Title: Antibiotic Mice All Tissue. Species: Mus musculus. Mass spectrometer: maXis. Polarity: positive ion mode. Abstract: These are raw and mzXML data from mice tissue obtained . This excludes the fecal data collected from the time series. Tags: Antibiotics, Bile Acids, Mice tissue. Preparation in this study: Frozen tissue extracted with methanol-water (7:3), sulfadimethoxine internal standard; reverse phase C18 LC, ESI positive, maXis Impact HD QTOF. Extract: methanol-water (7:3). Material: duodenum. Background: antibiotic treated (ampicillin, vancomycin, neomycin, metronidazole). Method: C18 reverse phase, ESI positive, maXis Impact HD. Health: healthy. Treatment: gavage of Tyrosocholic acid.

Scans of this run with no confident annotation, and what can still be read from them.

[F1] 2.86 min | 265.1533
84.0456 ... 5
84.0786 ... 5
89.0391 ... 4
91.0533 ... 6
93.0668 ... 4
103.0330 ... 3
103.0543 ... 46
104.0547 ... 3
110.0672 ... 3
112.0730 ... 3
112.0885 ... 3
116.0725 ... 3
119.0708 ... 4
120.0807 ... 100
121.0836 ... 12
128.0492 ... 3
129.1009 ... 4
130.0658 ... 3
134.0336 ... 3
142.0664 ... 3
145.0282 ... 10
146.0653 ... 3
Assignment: Tentatively Phenylalanylvaline, CC(C)C(NC(=O)C(N)Cc1ccccc1)C(=O)O or a related isomer (C14H20N2O3, [M+H]+). Class: Carboxylic acids and derivatives. (p = 0.63).
Chance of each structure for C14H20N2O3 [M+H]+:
- Phenylalanylvaline, CC(C)C(NC(=O)C(N)Cc1ccccc1)C(=O)O, p=63%
- none of these, p=37%
Peak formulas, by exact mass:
- m/z 84.0456 C4H6NO+
- m/z 91.0533 C7H7+
- m/z 103.0543 C8H7+
- m/z 120.0807 C8H10N+
- m/z 129.1009 C6H13N2O+
- m/z 145.0282 C9H5O2+

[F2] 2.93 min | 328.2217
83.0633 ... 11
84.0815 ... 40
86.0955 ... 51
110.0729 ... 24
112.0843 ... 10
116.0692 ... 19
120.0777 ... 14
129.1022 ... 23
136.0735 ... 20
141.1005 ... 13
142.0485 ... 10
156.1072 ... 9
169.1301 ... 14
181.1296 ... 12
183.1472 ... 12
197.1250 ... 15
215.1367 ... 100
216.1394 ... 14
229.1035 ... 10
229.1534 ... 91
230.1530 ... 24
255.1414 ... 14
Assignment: Tentatively Ile-Pro-Val, CCC(C)C(N)C(=O)N1CCCC1C(=O)NC(C(=O)O)C(C)C or a related isomer (C16H29N3O4, [M+H]+). (p = 0.50).
Chance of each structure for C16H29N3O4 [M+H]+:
- CCC(C)C(NC(=O)C1CCCN1C(=O)C(N)C(C)C)C(=O)O, p=24%
- Diprotin B, CC(C)CC(NC(=O)C1CCCN1C(=O)C(N)C(C)C)C(=O)O, p=17%
- Ile-Pro-Val, CCC(C)C(N)C(=O)N1CCCC1C(=O)NC(C(=O)O)C(C)C, p=7%
- none of these, p=52%
Peak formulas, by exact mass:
- m/z 84.0815 C5H10N+
- m/z 86.0955 C5H12N+
- m/z 116.0692 C5H10NO2+
- m/z 120.0777 C3H10N3O2+
- m/z 129.1022 C6H13N2O+
- m/z 141.1005 C7H13N2O+
- m/z 142.0485 C6H8NO3+
- m/z 183.1472 C10H19N2O+
- m/z 215.1367 C10H19N2O3+
- m/z 229.1534 C11H21N2O3+ loss of C5H9NO
- m/z 230.1530 C15H20NO+ loss of CH10N2O3

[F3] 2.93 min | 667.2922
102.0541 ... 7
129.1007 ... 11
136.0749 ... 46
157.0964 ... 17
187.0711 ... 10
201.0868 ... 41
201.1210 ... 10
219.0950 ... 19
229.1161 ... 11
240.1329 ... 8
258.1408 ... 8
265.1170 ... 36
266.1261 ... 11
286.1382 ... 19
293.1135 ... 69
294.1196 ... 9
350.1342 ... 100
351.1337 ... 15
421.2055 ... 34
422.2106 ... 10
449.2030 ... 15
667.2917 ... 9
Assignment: Ion C29H43N6O12+, likely [M+H]+ of C29H42N6O12; structure open. (p = 0.87).
Chance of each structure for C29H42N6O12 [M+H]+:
- CC(NC(=O)C(CCC(=O)O)NC(=O)C(NC(=O)CNC(=O)C(CCC(=O)O)NC(=O)C(N)Cc1ccc(O)cc1)C(C)C)C(=O)O (in silico), p=18%
- none of these, p=82%
Peak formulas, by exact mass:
- m/z 102.0541 C4H8NO2+
- m/z 136.0749 C8H10NO+
- m/z 157.0964 C7H13N2O2+
- m/z 240.1329 C11H18N3O3+
- m/z 258.1408 C6H20N5O6+
- m/z 667.2917 precursor

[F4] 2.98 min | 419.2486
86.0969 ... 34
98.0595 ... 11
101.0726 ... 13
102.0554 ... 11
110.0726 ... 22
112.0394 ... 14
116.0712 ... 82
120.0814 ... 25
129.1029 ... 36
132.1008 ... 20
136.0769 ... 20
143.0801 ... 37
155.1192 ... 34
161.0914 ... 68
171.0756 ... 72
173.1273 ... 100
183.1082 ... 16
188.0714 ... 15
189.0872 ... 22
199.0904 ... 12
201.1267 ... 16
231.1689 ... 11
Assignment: Best ion formula, uncertain: C18H35N4O7+. (p = 0.58).
Chance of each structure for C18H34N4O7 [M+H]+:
- CC(C)CC(NC(=O)C(NC(=O)C(NC(=O)C(N)CO)C(C)O)C(C)C)C(=O)O, p=10%
- CCC(C)C(NC(=O)C(NC(=O)C(NC(=O)C(N)CO)C(C)O)C(C)C)C(=O)O (in silico), p=4%
- none of these, p=86%
Peak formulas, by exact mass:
- m/z 86.0969 C5H12N+
- m/z 98.0595 C5H8NO+
- m/z 101.0726 C4H9N2O+
- m/z 102.0554 C4H8NO2+
- m/z 112.0394 C5H6NO2+
- m/z 116.0712 C5H10NO2+
- m/z 120.0814 C8H10N+
- m/z 129.1029 C6H13N2O+
- m/z 132.1008 C6H14NO2+
- m/z 136.0769 C8H10NO+
- m/z 143.0801 C6H11N2O2+
- m/z 155.1192 C8H15N2O+
- m/z 161.0914 C6H13N2O3+
- m/z 171.0756 C7H11N2O3+
- m/z 173.1273 C8H17N2O2+
- m/z 183.1082 C4H15N4O4+
- m/z 188.0714 C11H10NO2+
- m/z 189.0872 C7H13N2O4+
- m/z 199.0904 C5H15N2O6+
- m/z 201.1267 C14H17O+
- m/z 231.1689 C11H23N2O3+

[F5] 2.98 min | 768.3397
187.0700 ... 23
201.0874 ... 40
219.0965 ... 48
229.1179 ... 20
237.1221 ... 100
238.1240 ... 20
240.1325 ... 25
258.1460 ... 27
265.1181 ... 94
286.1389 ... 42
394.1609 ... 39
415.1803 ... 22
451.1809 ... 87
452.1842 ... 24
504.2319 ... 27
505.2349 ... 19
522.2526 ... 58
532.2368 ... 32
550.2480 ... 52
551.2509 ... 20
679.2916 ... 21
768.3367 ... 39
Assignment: Ion C33H50N7O14+, likely [M+H]+ of C33H49N7O14; structure open. (p = 0.80).
Chance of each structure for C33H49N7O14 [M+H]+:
- CC(NC(=O)C(CCC(=O)O)NC(=O)C(NC(=O)CNC(=O)C(CCC(=O)O)NC(=O)C(Cc1ccc(O)cc1)NC(=O)C(N)C(C)O)C(C)C)C(=O)O (in silico), p=19%
- none of these, p=81%
Peak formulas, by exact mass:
- m/z 187.0700 C7H11N2O4+
- m/z 237.1221 C12H17N2O3+
- m/z 679.2916 C30H43N6O12+ loss of C3H7NO2
- m/z 768.3367 precursor

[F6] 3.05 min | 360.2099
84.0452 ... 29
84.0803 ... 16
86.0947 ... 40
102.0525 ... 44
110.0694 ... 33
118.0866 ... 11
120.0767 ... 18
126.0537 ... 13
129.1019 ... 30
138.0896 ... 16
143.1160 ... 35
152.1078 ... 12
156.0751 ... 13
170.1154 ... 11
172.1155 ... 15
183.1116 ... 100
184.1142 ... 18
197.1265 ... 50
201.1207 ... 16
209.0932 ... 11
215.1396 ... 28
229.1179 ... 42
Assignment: Ion C16H30N3O6+, likely [M+H]+ of C16H29N3O6; structure open. (p = 0.84).
Peak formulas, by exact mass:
- m/z 84.0452 C4H6NO+
- m/z 84.0803 C5H10N+
- m/z 86.0947 C5H12N+
- m/z 110.0694 C5H8N3+
- m/z 118.0866 C5H12NO2+
- m/z 120.0767 C3H10N3O2+
- m/z 126.0537 C6H8NO2+
- m/z 129.1019 C6H13N2O+
- m/z 138.0896 C8H12NO+
- m/z 143.1160 C7H15N2O+
- m/z 152.1078 C9H14NO+
- m/z 156.0751 C6H10N3O2+
- m/z 170.1154 C9H16NO2+
- m/z 183.1116 C9H15N2O2+
- m/z 197.1265 C10H17N2O2+
- m/z 201.1207 C9H17N2O3+
- m/z 215.1396 C10H19N2O3+
- m/z 229.1179 C10H17N2O4+

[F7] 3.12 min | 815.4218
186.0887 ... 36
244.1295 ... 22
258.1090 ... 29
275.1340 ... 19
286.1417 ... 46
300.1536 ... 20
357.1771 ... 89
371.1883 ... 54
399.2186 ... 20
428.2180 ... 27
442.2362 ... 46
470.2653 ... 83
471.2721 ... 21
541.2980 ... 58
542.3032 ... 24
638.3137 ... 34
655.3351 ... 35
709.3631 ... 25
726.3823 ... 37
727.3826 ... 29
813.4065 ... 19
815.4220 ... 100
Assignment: Best ion formula, uncertain: C34H59N10O13+. (p = 0.69).
Peak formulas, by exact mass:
- m/z 726.3823 C31H52N9O11+ loss of C3H7NO2
- m/z 815.4220 precursor

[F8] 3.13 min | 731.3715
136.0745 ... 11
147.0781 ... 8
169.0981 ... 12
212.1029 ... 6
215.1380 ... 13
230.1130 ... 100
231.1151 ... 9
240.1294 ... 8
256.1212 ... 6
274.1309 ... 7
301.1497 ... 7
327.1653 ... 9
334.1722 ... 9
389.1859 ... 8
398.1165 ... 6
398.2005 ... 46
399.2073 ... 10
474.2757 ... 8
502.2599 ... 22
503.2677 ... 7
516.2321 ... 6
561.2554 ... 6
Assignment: Best ion formula, uncertain: C34H51N8O10+. (p = 0.65).
Peak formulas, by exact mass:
- m/z 136.0745 C8H10NO+
- m/z 169.0981 C8H13N2O2+
- m/z 212.1029 C9H14N3O3+
- m/z 240.1294 C6H18N5O5+
- m/z 256.1212 C13H14N5O+

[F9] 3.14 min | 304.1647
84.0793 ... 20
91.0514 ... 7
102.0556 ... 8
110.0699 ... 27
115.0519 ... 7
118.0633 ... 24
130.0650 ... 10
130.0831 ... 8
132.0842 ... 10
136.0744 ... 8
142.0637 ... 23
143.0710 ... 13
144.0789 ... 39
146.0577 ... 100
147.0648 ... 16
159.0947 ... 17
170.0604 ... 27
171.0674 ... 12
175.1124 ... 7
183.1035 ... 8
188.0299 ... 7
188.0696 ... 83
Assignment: Tentatively Val-trp, CC(C)C(N)C(=O)NC(Cc1c[nH]c2ccccc12)C(=O)O or a related isomer (C16H21N3O3, [M+H]+). (p = 0.57).
Chance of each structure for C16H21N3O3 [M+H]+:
- Val-trp, CC(C)C(N)C(=O)NC(Cc1c[nH]c2ccccc12)C(=O)O, p=57%
- 2-(2-aminopentanoylamino)-3-(1H-indol-3-yl)propanoic acid, CCCC(N)C(=O)NC(Cc1c[nH]c2ccccc12)C(=O)O, p=7%
- tryptophylvaline, CC(C)C(NC(=O)C(N)Cc1c[nH]c2ccccc12)C(=O)O, p=4%
- none of these, p=32%
Peak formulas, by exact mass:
- m/z 84.0793 C5H10N+
- m/z 91.0514 C2H7N2O2+
- m/z 102.0556 C4H8NO2+
- m/z 110.0699 C5H8N3+
- m/z 115.0519 C4H7N2O2+
- m/z 118.0633 C8H8N+
- m/z 130.0650 C9H8N+
- m/z 136.0744 C8H10NO+
- m/z 142.0637 C10H8N+
- m/z 143.0710 C7H11O3+
- m/z 144.0789 C10H10N+
- m/z 146.0577 C4H8N3O3+
- m/z 170.0604 C11H8NO+
- m/z 175.1124 C12H15O+
- m/z 188.0696 C11H10NO2+

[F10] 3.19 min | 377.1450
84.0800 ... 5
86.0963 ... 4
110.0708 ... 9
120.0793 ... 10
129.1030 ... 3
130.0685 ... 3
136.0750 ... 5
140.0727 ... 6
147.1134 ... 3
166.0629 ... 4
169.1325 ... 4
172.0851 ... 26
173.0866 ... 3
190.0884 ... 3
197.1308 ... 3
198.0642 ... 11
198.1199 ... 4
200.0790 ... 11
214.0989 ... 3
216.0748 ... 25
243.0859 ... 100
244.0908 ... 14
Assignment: [M+H]+ of C17H20N4O6, probably Riboflavin, Cc1cc2nc3c(=O)[nH]c(=O)nc-3n(CC(O)C(O)C(O)CO)c2cc1C. (p = 0.90).
Chance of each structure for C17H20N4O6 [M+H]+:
- Riboflavin, Cc1cc2nc3c(=O)[nH]c(=O)nc-3n(CC(O)C(O)C(O)CO)c2cc1C, p=90%
- none of these, p=10%
Peak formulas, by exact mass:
- m/z 84.0800 C5H10N+
- m/z 110.0708 C5H8N3+
- m/z 120.0793 C8H10N+
- m/z 136.0750 C8H10NO+
- m/z 172.0851 C10H10N3+
- m/z 198.0642 C11H8N3O+
- m/z 216.0748 C11H10N3O2+

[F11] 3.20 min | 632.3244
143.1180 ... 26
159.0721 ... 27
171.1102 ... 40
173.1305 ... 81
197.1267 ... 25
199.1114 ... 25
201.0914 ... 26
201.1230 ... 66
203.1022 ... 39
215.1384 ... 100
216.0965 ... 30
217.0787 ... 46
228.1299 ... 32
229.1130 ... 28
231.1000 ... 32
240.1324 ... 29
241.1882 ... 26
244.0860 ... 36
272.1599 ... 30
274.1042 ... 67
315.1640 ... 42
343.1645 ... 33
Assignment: Best ion formula, uncertain: C26H46N7O11+. Another ion of the same compound would help confirm this. (p = 0.58).
Peak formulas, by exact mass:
- m/z 143.1180 C7H15N2O+
- m/z 173.1305 C13H17+
- m/z 199.1114 C14H15O+
- m/z 201.0914 C13H13O2+
- m/z 201.1230 C9H17N2O3+
- m/z 215.1384 C10H19N2O3+
- m/z 228.1299 C5H18N5O5+
- m/z 229.1130 C5H17N4O6+
- m/z 241.1882 C13H25N2O2+

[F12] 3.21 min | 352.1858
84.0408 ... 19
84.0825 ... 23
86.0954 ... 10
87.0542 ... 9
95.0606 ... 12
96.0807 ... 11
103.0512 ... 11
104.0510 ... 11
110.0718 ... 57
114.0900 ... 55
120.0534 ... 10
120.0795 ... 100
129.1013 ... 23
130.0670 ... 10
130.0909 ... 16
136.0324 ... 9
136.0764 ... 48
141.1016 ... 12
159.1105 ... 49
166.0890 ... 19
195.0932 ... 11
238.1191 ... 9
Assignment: Best ion formula, uncertain: C17H26N3O5+. (p = 0.57).
Chance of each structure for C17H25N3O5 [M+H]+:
- Ser-Val-Phe, CC(C)C(NC(=O)C(N)CO)C(=O)NC(Cc1ccccc1)C(=O)O, p=15%
- Phe-Ser-Val, CC(C)C(NC(=O)C(CO)NC(=O)C(N)Cc1ccccc1)C(=O)O, p=5%
- CC(C)C(NC(=O)C(O)CN)C(=O)NC(Cc1ccccc1)C(=O)O, p=5%
- none of these, p=75%
Peak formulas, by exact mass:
- m/z 84.0825 C5H10N+
- m/z 86.0954 C5H12N+
- m/z 87.0542 C3H7N2O+
- m/z 95.0606 C5H7N2+
- m/z 96.0807 C6H10N+
- m/z 103.0512 C3H7N2O2+
- m/z 104.0510 C7H6N+
- m/z 110.0718 C5H8N3+
- m/z 114.0900 C6H12NO+
- m/z 120.0795 C8H10N+
- m/z 129.1013 C6H13N2O+
- m/z 136.0764 C8H10NO+
- m/z 141.1016 C7H13N2O+
- m/z 238.1191 C11H16N3O3+

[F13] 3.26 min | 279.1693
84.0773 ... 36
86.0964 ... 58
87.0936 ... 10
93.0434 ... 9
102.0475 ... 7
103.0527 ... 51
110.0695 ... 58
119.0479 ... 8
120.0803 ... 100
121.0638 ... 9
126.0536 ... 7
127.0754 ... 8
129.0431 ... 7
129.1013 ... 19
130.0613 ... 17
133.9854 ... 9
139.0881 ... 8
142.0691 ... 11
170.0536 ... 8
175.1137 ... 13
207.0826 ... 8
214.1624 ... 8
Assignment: Tentatively H-Leu-Phe-OH, CC(C)CC(N)C(=O)NC(Cc1ccccc1)C(=O)O or a related isomer (C15H22N2O3, [M+H]+). (p = 0.56).
Peak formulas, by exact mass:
- m/z 86.0964 C5H12N+
- m/z 93.0434 C5H5N2+
- m/z 103.0527 C8H7+
- m/z 119.0479 C8H7O+
- m/z 120.0803 C8H10N+
- m/z 121.0638 C8H9O+
- m/z 126.0536 C6H8NO2+
- m/z 127.0754 C7H11O2+
- m/z 129.0431 C8H5N2+
- m/z 129.1013 C6H13N2O+
- m/z 139.0881 C7H11N2O+

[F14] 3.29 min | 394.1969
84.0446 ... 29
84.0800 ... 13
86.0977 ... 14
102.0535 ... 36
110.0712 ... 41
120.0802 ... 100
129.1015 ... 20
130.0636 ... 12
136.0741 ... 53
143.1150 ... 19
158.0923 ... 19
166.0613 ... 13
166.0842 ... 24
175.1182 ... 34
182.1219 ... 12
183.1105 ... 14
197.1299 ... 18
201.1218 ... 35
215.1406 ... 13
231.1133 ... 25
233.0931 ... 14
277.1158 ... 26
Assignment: [M+H]+ of C19H27N3O6; probably Glu-Val-Phe, CC(C)C(NC(=O)C(N)CCC(=O)O)C(=O)NC(Cc1ccccc1)C(=O)O or a near isomer. This scan alone may not settle the call. (p = 0.71).
Chance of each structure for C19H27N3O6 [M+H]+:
- Glu-Val-Phe, CC(C)C(NC(=O)C(N)CCC(=O)O)C(=O)NC(Cc1ccccc1)C(=O)O, p=17%
- none of these, p=83%
Peak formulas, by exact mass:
- m/z 84.0446 C4H6NO+
- m/z 84.0800 C5H10N+
- m/z 86.0977 C5H12N+
- m/z 102.0535 C4H8NO2+
- m/z 110.0712 C5H8N3+
- m/z 120.0802 C8H10N+
- m/z 129.1015 C6H13N2O+
- m/z 130.0636 C9H8N+
- m/z 136.0741 C8H10NO+
- m/z 158.0923 C6H12N3O2+
- m/z 166.0613 C7H8N3O2+
- m/z 166.0842 C9H12NO2+
- m/z 183.1105 C9H15N2O2+
- m/z 201.1218 C9H17N2O3+
- m/z 231.1133 C13H15N2O2+
- m/z 277.1158 C14H17N2O4+

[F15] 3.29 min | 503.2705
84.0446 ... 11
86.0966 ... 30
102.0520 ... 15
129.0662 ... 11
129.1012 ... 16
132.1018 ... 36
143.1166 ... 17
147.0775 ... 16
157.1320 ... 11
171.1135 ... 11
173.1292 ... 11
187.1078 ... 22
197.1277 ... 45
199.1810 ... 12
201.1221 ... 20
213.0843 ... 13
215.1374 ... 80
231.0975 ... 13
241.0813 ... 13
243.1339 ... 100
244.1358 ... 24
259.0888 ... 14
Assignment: Best ion formula, uncertain: C22H39N4O9+. (p = 0.69).
Chance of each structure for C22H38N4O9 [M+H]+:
- CC(C)CC(N)C(=O)NC(CCC(=O)O)C(=O)NC(CCC(=O)O)C(=O)NC(CC(C)C)C(=O)O, p=15%
- none of these, p=85%
Peak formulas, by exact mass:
- m/z 84.0446 C4H6NO+
- m/z 86.0966 C5H12N+
- m/z 129.0662 C5H9N2O2+
- m/z 129.1012 C6H13N2O+
- m/z 132.1018 C6H14NO2+
- m/z 143.1166 C7H15N2O+
- m/z 147.0775 C5H11N2O3+
- m/z 157.1320 C8H17N2O+
- m/z 171.1135 C8H15N2O2+
- m/z 173.1292 C8H17N2O2+
- m/z 187.1078 C8H15N2O3+
- m/z 197.1277 C10H17N2O2+
- m/z 199.1810 C11H23N2O+
- m/z 201.1221 C9H17N2O3+
- m/z 215.1374 C10H19N2O3+
- m/z 231.0975 C9H15N2O5+
- m/z 241.0813 C10H13N2O5+
- m/z 243.1339 C11H19N2O4+

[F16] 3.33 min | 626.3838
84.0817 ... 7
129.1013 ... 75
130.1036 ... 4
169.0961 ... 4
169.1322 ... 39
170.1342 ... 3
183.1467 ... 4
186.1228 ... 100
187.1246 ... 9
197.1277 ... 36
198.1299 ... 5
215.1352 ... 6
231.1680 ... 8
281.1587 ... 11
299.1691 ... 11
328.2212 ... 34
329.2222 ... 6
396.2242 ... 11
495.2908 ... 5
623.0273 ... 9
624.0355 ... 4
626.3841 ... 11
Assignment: Ion C29H52N7O8+, likely [M+H]+ of C29H51N7O8; structure open. (p = 0.84).
Peak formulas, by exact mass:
- m/z 84.0817 C5H10N+
- m/z 129.1013 C6H13N2O+
- m/z 169.1322 C9H17N2O+
- m/z 186.1228 C8H16N3O2+
- m/z 197.1277 C10H17N2O2+
- m/z 231.1680 C11H23N2O3+
- m/z 626.3841 precursor

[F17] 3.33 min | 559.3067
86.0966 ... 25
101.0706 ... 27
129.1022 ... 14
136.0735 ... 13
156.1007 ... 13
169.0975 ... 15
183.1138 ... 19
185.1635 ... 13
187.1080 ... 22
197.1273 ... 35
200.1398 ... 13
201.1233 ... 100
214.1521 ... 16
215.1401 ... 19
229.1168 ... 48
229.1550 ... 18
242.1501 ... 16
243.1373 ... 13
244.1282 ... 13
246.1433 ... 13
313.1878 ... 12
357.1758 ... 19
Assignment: Best ion formula, uncertain: C24H43N6O9+. (p = 0.65).
Peak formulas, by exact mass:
- m/z 86.0966 C5H12N+
- m/z 101.0706 C4H9N2O+
- m/z 129.1022 C6H13N2O+
- m/z 156.1007 C8H14NO2+
- m/z 169.0975 C8H13N2O2+
- m/z 183.1138 C9H15N2O2+
- m/z 185.1635 C10H21N2O+
- m/z 187.1080 C8H15N2O3+
- m/z 197.1273 C10H17N2O2+
- m/z 200.1398 C9H18N3O2+
- m/z 201.1233 C9H17N2O3+
- m/z 215.1401 C10H19N2O3+
- m/z 229.1550 C11H21N2O3+
- m/z 242.1501 C11H20N3O3+
- m/z 244.1282 C10H18N3O4+
- m/z 246.1433 C10H20N3O4+

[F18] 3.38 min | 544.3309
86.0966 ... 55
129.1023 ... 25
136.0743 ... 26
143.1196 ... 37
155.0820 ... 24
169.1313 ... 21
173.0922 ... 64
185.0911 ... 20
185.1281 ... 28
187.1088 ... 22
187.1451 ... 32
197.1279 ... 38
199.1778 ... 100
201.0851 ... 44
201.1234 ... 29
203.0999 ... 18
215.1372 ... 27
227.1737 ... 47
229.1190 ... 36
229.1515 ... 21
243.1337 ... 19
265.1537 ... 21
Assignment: Best ion formula, uncertain: C25H46N5O8+. (p = 0.65).
Peak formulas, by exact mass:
- m/z 86.0966 C5H12N+
- m/z 129.1023 C6H13N2O+
- m/z 155.0820 C7H11N2O2+
- m/z 173.0922 C7H13N2O3+
- m/z 185.0911 C8H13N2O3+
- m/z 185.1281 C9H17N2O2+
- m/z 187.1088 C8H15N2O3+
- m/z 187.1451 C9H19N2O2+
- m/z 197.1279 C10H17N2O2+
- m/z 201.1234 C9H17N2O3+
- m/z 227.1737 C12H23N2O2+
- m/z 229.1190 C10H17N2O4+
- m/z 243.1337 C11H19N2O4+
- m/z 265.1537 C14H21N2O3+

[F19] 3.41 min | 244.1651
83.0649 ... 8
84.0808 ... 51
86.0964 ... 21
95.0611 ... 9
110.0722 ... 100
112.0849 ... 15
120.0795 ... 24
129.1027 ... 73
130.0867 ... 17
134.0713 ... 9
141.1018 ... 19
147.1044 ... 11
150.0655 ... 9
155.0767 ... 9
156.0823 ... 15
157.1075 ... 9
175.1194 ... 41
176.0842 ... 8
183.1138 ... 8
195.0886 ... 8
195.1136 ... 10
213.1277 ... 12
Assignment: Best ion formula, uncertain: C11H22N3O3+. (p = 0.56).
Peak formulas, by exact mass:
- m/z 84.0808 C5H10N+
- m/z 86.0964 C5H12N+
- m/z 95.0611 C5H7N2+
- m/z 110.0722 C5H8N3+
- m/z 112.0849 C5H10N3+
- m/z 120.0795 C8H10N+
- m/z 129.1027 C6H13N2O+
- m/z 130.0867 C6H12NO2+
- m/z 134.0713 C7H8N3+
- m/z 141.1018 C7H13N2O+
- m/z 183.1138 C9H15N2O2+ loss of C2H7NO
- m/z 195.1136 C10H15N2O2+ loss of CH7NO

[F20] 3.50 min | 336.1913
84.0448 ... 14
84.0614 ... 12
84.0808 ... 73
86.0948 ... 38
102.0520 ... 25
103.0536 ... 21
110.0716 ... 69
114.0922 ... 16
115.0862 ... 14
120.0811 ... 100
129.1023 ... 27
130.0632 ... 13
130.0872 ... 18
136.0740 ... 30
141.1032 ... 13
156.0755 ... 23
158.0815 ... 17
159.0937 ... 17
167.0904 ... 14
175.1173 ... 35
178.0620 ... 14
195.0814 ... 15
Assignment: Ion C17H26N3O4+, likely [M+H]+ of C17H25N3O4; structure open. This scan alone may not settle the call. (p = 0.75).
Chance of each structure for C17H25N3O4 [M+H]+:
- Gly-Leu-Phe, CC(C)CC(NC(=O)CN)C(=O)NC(Cc1ccccc1)C(=O)O, p=8%
- Leu-Gly-Phe, CC(C)CC(N)C(=O)NCC(=O)NC(Cc1ccccc1)C(=O)O, p=6%
- CC(=O)NC(Cc1ccccc1)C(=O)NC(CCCCN)C(=O)O, p=6%
- none of these, p=80%
Peak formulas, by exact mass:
- m/z 84.0448 C4H6NO+
- m/z 84.0808 C5H10N+
- m/z 86.0948 C5H12N+
- m/z 103.0536 C8H7+
- m/z 110.0716 C5H8N3+
- m/z 114.0922 C6H12NO+
- m/z 115.0862 C5H11N2O+
- m/z 120.0811 C8H10N+
- m/z 129.1023 C6H13N2O+
- m/z 130.0632 C9H8N+
- m/z 130.0872 C6H12NO2+
- m/z 136.0740 C8H10NO+
- m/z 141.1032 C7H13N2O+
- m/z 156.0755 C6H10N3O2+
- m/z 158.0815 C7H12NO3+
- m/z 178.0620 C8H8N3O2+
- m/z 195.0814 C14H11O+

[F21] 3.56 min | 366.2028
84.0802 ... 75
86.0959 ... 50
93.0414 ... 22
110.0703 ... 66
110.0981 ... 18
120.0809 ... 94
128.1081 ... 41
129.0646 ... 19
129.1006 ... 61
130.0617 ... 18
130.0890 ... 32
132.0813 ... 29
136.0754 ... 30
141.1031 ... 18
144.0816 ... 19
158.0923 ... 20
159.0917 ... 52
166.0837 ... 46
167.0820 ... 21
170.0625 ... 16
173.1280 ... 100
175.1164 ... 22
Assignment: Tentatively Leu-Phe-Ser, CC(C)CC(N)C(=O)NC(Cc1ccccc1)C(=O)NC(CO)C(=O)O or a related isomer (C18H27N3O5, [M+H]+). (p = 0.51).
Peak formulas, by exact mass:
- m/z 84.0802 C5H10N+
- m/z 86.0959 C5H12N+
- m/z 110.0703 C5H8N3+
- m/z 110.0981 C7H12N+
- m/z 120.0809 C8H10N+
- m/z 128.1081 C7H14NO+
- m/z 129.0646 C5H9N2O2+
- m/z 129.1006 C6H13N2O+
- m/z 130.0617 C4H8N3O2+
- m/z 132.0813 C9H10N+
- m/z 136.0754 C8H10NO+
- m/z 141.1031 C7H13N2O+
- m/z 144.0816 C10H10N+
- m/z 158.0923 C6H12N3O2+
- m/z 159.0917 C10H11N2+
- m/z 167.0820 C8H11N2O2+
- m/z 173.1280 C8H17N2O2+

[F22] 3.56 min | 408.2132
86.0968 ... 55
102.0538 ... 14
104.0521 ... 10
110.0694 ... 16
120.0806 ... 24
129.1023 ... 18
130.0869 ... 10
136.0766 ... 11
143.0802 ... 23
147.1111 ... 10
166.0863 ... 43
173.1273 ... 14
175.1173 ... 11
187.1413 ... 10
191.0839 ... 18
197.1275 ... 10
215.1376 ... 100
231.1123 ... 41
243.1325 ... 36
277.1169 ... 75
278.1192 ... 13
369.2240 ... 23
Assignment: Ion C20H30N3O6+, likely [M+H]+ of C20H29N3O6; structure open. (p = 0.93).
Chance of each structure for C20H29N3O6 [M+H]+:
- Ile-Glu-Phe, CCC(C)C(N)C(=O)NC(CCC(=O)O)C(=O)NC(Cc1ccccc1)C(=O)O, p=17%
- Leu-Glu-Phe, CC(C)CC(N)C(=O)NC(CCC(=O)O)C(=O)NC(Cc1ccccc1)C(=O)O, p=13%
- none of these, p=70%
Peak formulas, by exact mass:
- m/z 86.0968 C5H12N+
- m/z 102.0538 C4H8NO2+
- m/z 110.0694 C5H8N3+
- m/z 120.0806 C8H10N+
- m/z 129.1023 C6H13N2O+
- m/z 130.0869 C6H12NO2+
- m/z 136.0766 C8H10NO+
- m/z 143.0802 C6H11N2O2+
- m/z 147.1111 C6H15N2O2+
- m/z 166.0863 C9H12NO2+
- m/z 173.1273 C8H17N2O2+
- m/z 191.0839 C15H11+
- m/z 197.1275 C10H17N2O2+
- m/z 215.1376 C10H19N2O3+
- m/z 231.1123 C13H15N2O2+
- m/z 243.1325 C11H19N2O4+
- m/z 277.1169 C14H17N2O4+
